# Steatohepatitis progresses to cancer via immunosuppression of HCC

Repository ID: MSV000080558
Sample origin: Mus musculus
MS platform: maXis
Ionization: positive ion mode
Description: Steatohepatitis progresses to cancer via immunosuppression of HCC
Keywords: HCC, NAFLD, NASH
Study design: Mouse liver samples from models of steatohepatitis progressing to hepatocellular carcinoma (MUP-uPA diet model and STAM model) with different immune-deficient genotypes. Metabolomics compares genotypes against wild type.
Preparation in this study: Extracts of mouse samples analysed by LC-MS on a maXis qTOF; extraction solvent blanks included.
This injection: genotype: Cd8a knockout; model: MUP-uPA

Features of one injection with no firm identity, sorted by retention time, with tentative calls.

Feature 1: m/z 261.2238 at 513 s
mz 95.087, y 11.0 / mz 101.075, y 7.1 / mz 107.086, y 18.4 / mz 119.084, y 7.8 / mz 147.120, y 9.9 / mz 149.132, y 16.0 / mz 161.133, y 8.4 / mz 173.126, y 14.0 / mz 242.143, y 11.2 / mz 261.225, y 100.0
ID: Best ion formula, uncertain: C18H29O+. May be an in-source fragment.

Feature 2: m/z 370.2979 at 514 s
mz 81.070, y 11.7, annotation C6H9+ / mz 95.087, y 12.3, annotation C7H11+ / mz 121.103, y 11.6, annotation C9H13+ / mz 149.135, y 14.3, annotation C11H17+ / mz 243.213, y 18.6, annotation C18H27+ / mz 261.224, y 100.0, annotation C18H29O+ / mz 262.227, y 12.2 / mz 335.261, y 16.4, annotation C21H35O3+ / mz 353.271, y 54.6, annotation C21H37O4+ / mz 354.276, y 11.8
ID: C21H40NO4+; most likely C21H36O4 as [M+NH4]+. No structure assigned.

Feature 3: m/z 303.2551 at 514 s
mz 85.102, y 16.6, annotation C6H13+ / mz 95.086, y 24.7, annotation C7H11+ / mz 99.118, y 11.8, annotation C7H15+ / mz 123.115, y 11.9 / mz 211.208, y 100.0, annotation C14H27O+ / mz 212.211, y 22.4 / mz 285.243, y 76.3, annotation C17H33O3+ / mz 286.247, y 15.6 / mz 299.677, y 16.7 / mz 303.254, y 9.0, annotation C17H35O4+ precursor
ID: A weak lead: MG 14:0, C17H34O4, [M+H]+. This scan alone may not settle the call.
